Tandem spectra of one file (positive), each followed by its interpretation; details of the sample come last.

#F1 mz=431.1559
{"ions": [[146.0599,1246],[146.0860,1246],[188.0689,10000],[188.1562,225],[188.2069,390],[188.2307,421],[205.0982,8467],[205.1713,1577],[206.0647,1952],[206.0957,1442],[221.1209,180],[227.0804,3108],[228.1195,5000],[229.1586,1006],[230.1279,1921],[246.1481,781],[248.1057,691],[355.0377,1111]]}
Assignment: Ranked ion formulas (unconfirmed): C20H23N4O7+, score 0.13; C23H28ClN2O2S+, score 0.10. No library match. Retention time: 1.4 min.

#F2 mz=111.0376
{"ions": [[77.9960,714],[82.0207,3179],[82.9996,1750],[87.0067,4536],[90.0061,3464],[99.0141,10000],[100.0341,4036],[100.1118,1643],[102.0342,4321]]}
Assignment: No confident formula. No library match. Retention time: 1.6 min.

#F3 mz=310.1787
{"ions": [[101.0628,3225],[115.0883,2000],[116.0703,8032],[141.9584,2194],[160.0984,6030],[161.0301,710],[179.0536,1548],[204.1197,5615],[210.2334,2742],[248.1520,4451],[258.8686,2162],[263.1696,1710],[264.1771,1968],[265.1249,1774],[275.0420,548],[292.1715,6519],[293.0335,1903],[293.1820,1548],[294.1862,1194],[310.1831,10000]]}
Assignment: Fragments with one fitting formula: 116.0703 C5H10NO2+, 115.0883 C5H11N2O+. No confident formula. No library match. Retention time: 2.0 min.

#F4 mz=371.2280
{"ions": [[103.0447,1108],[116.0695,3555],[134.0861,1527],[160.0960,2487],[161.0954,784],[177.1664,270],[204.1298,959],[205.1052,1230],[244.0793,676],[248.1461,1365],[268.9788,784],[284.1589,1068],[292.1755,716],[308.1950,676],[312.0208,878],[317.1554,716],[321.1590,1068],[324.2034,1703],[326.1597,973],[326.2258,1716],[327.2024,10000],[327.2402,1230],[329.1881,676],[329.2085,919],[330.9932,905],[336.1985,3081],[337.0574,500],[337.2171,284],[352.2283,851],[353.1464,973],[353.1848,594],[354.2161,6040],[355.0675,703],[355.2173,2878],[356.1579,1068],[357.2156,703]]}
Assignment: Tentative composition C16H35O9+. A better scan would help confirm this. Much of the strong signal is not assigned to this ion. Retention time: 2.2 min.

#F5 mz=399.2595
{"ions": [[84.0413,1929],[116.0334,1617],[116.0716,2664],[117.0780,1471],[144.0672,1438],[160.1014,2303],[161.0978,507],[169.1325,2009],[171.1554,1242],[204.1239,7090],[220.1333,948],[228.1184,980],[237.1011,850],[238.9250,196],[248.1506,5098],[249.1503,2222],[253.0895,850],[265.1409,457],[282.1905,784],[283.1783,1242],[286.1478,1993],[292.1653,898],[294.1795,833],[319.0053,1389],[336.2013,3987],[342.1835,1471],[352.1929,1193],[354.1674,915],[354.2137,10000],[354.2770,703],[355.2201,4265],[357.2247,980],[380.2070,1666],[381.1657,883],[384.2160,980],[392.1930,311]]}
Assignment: Fragments with one fitting formula: 116.0716 C5H10NO2+, 116.0334 C4H6NO3+. No confident formula. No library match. Retention time: 2.3 min.

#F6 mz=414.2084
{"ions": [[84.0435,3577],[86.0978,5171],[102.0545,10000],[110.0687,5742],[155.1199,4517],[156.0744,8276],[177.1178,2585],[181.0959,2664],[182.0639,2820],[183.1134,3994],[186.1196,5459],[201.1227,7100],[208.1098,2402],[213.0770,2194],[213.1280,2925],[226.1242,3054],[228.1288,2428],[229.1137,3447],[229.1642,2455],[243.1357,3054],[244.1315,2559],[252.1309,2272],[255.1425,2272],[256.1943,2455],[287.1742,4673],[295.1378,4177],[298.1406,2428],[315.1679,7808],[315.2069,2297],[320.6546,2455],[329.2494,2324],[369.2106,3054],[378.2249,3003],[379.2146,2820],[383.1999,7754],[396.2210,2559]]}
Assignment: Fragments with one fitting formula: 102.0545 C4H8NO2+, 86.0978 C5H12N+. No confident formula. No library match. Retention time: 2.7 min.

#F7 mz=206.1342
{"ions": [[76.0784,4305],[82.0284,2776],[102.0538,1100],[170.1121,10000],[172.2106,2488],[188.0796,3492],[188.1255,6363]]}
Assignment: Losses from the precursor: 2 H2O to 170.1121. No confident formula. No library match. Retention time: 2.8 min.

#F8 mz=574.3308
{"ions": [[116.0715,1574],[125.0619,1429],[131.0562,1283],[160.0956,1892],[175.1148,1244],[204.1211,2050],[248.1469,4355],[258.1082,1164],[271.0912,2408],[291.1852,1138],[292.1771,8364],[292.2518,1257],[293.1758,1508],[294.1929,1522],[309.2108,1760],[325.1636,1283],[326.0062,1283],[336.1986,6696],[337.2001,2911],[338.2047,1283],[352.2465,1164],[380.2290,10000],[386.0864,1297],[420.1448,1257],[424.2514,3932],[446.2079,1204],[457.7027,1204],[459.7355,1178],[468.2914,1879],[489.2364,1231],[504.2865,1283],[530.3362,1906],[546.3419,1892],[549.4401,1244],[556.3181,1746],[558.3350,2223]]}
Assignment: Losses from the precursor: H2O to 556.3181, CO2 to 530.3362. Fragments with one fitting formula: 116.0715 C5H10NO2+. No confident formula. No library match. Retention time: 2.8 min.

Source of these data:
Organism or sample type: Homo sapiens
Instrument: maXis
Preparation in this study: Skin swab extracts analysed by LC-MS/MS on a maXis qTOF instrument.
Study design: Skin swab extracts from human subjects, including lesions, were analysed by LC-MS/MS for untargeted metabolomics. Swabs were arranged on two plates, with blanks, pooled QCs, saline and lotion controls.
Material: skin swab extract
Project: skin swabs
